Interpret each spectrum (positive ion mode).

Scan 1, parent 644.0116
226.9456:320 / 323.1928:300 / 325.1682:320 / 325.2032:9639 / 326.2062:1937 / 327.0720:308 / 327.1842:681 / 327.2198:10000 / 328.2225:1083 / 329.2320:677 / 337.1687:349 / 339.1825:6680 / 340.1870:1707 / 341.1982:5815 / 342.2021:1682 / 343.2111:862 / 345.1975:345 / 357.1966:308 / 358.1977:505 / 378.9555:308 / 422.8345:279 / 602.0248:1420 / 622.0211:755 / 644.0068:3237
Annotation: Reads as inorganic or metal-containing ion. A better scan would help confirm this. (p = 0.78). tR 0.1 min.

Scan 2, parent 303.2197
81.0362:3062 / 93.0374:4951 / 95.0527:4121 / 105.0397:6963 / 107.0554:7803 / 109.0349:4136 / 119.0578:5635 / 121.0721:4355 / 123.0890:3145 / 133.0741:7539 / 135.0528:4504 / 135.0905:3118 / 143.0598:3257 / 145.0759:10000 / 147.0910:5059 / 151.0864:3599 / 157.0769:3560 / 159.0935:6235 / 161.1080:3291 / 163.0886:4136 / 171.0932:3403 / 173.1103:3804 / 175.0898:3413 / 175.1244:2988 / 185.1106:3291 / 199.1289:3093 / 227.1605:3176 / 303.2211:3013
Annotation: By mass alone: 151.0864 C8H11N2O+, 145.0759 C9H9N2+. tR 0.1 min.

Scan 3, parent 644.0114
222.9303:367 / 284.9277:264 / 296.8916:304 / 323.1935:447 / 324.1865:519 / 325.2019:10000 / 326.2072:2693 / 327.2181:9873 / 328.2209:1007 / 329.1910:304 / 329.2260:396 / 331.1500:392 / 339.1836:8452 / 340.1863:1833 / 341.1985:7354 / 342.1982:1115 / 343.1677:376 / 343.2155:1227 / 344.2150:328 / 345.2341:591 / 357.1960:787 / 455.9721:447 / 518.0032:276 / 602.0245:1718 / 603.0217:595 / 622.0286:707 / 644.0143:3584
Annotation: Reads as inorganic or metal-containing ion. A better scan would help confirm this. (p = 0.78). tR 0.1 min.

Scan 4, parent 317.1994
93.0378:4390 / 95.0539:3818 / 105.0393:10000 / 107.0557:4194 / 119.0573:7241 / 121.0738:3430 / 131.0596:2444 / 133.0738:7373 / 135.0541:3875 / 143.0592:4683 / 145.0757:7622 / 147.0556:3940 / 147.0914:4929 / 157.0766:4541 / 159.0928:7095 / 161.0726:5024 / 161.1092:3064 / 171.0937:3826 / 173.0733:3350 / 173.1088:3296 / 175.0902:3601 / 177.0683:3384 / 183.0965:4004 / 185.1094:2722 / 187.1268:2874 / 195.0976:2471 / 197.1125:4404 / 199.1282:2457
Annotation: By mass alone: 147.0914 C9H11N2+, 145.0757 C9H9N2+. tR 0.1 min.

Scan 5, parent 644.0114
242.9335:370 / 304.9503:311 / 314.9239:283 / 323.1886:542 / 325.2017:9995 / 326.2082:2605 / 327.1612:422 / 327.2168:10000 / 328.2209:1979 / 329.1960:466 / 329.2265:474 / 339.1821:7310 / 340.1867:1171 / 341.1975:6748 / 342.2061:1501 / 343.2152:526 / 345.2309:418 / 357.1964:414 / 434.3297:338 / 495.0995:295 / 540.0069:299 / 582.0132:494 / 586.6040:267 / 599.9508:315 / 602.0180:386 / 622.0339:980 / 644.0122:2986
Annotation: Reads as inorganic or metal-containing ion. A better scan would help confirm this. (p = 0.78). tR 0.1 min.

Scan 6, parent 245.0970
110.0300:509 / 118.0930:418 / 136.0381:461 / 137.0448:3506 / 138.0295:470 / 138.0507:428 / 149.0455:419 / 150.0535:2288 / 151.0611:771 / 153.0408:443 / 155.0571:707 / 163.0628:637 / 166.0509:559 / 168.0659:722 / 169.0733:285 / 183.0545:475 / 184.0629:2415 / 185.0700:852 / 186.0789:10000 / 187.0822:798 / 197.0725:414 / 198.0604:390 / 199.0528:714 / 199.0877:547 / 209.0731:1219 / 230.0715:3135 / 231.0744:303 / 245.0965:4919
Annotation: By mass alone: 168.0659 C8H10NO3+. tR 0.3 min.

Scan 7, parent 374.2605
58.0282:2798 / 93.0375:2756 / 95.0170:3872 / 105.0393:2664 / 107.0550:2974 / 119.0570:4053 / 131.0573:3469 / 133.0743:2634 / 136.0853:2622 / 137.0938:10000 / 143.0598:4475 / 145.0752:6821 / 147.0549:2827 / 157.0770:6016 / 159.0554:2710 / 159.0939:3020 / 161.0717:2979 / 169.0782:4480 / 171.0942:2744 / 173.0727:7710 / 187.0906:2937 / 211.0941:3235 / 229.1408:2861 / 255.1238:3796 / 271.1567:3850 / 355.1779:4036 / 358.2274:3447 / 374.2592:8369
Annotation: By mass alone: 147.0549 C8H7N2O+, 58.0282 C2H4NO+. tR 0.5 min.

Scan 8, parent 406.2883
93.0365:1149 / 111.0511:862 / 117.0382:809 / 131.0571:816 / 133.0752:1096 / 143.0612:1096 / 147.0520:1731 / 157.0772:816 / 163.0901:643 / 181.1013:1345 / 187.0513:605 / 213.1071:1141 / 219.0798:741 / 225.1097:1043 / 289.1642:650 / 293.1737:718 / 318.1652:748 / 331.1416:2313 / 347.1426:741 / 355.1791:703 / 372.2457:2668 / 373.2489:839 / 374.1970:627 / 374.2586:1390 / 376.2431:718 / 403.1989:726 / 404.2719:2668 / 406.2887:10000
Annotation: Unknown. tR 0.5 min.

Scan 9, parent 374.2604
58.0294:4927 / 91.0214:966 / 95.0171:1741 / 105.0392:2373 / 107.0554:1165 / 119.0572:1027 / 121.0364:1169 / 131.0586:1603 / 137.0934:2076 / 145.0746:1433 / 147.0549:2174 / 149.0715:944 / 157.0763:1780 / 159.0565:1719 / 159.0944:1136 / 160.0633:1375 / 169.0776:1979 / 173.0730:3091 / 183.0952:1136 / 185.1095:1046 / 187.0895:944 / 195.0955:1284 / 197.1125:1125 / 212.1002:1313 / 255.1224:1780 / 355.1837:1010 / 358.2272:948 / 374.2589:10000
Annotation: By mass alone: 157.0763 C10H9N2+, 147.0549 C8H7N2O+. tR 0.5 min.

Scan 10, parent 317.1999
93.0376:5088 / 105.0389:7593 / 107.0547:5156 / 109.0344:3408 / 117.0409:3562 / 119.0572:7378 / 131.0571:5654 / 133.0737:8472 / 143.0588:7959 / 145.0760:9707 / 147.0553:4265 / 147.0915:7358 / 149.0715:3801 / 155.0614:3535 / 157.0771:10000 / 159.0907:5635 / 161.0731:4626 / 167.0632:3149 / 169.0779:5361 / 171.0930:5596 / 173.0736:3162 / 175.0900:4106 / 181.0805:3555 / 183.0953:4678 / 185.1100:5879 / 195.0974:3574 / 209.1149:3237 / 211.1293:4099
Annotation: By mass alone: 147.0915 C9H11N2+, 145.0760 C9H9N2+. tR 0.6 min.

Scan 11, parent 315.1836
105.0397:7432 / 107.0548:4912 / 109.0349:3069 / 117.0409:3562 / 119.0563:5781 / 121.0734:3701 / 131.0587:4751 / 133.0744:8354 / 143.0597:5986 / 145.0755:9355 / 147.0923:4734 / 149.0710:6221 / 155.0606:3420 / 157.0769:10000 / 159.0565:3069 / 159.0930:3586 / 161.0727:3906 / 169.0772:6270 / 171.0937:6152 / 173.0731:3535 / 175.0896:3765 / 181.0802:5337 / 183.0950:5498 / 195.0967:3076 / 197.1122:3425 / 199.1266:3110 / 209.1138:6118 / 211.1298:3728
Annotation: By mass alone: 155.0606 C10H7N2+, 145.0755 C9H9N2+. tR 0.6 min.

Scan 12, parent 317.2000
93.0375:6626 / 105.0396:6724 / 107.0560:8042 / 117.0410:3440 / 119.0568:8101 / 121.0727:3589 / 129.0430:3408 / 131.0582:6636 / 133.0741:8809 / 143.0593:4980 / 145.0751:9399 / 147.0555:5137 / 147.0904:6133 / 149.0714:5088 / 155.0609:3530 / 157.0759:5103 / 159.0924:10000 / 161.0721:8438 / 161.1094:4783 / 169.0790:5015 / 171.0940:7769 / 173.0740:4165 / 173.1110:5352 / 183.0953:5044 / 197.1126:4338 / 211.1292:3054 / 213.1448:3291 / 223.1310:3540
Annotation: By mass alone: 157.0759 C10H9N2+, 155.0609 C10H7N2+. tR 0.8 min.

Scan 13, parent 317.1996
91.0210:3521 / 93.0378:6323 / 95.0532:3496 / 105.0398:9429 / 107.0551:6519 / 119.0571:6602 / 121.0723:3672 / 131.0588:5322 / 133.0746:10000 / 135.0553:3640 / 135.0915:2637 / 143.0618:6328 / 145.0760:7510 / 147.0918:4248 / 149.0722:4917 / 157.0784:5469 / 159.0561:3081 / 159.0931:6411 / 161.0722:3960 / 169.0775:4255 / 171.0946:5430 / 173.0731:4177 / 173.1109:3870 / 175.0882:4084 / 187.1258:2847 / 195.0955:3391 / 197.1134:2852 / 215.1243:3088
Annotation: By mass alone: 147.0918 C9H11N2+, 145.0760 C9H9N2+, 135.0915 C8H11N2+. tR 0.8 min.

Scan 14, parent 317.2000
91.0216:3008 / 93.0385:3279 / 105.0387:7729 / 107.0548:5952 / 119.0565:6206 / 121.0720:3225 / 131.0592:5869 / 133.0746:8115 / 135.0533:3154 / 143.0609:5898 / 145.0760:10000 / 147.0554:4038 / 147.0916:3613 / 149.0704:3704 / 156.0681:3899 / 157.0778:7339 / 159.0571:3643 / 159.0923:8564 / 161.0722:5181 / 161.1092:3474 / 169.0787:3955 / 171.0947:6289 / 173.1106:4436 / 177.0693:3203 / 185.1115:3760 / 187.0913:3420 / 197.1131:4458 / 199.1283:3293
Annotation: By mass alone: 147.0916 C9H11N2+, 145.0760 C9H9N2+. tR 0.8 min.

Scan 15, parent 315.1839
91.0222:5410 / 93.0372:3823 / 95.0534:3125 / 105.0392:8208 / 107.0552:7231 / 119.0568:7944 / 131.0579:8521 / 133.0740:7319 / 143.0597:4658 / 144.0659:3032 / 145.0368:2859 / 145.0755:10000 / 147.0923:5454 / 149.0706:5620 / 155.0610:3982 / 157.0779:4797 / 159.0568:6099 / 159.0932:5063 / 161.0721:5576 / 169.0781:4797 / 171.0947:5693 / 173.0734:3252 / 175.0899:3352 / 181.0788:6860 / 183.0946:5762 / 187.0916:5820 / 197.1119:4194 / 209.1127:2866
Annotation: By mass alone: 145.0755 C9H9N2+. tR 0.8 min.

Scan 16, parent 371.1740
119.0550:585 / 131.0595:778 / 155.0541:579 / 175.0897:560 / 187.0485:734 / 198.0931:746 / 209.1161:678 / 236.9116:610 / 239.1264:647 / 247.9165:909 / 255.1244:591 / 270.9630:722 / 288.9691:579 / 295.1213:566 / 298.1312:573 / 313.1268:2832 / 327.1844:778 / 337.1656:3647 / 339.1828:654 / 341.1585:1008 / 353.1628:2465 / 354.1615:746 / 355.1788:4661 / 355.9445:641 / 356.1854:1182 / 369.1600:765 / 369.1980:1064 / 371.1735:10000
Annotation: Mass differences fit H2O to 353.1628, CO2 to 327.1844. tR 0.9 min.

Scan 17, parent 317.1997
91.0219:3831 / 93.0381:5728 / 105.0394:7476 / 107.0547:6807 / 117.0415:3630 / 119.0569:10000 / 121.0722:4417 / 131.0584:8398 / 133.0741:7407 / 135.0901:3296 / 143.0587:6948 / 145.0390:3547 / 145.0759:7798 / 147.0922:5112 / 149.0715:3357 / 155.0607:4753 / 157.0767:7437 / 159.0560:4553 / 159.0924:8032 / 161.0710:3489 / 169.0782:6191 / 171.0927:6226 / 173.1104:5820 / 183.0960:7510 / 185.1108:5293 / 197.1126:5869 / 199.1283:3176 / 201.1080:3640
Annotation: By mass alone: 155.0607 C10H7N2+, 145.0759 C9H9N2+. tR 0.9 min.

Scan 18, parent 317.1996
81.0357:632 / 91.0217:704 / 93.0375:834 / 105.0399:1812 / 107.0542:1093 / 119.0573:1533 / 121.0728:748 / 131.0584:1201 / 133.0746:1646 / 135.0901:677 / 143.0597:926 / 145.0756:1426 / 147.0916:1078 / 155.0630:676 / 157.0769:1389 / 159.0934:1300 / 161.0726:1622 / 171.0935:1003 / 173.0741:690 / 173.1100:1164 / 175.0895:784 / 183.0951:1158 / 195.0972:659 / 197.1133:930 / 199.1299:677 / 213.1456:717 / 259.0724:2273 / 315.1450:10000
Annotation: By mass alone: 147.0916 C9H11N2+, 145.0756 C9H9N2+. tR 1.0 min.

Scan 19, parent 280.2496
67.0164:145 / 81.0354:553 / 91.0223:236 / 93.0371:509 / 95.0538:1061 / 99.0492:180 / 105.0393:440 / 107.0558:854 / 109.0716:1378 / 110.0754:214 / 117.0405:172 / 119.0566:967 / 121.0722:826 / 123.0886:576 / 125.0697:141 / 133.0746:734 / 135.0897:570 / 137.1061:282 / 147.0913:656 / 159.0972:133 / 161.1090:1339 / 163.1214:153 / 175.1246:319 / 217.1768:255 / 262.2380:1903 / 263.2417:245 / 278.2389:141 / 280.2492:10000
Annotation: Mass differences fit H2O to 262.2380. tR 1.0 min.

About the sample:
Species: Lobophytum sp.
Instrument: maXis
Study design: Extracts of soft corals of the genus Lobophytum collected at Sabang Island were profiled by LC-MS/MS for diterpenes (cembranoids) and analysed by molecular networking.
Sample metadata: material: soft coral extract
Title: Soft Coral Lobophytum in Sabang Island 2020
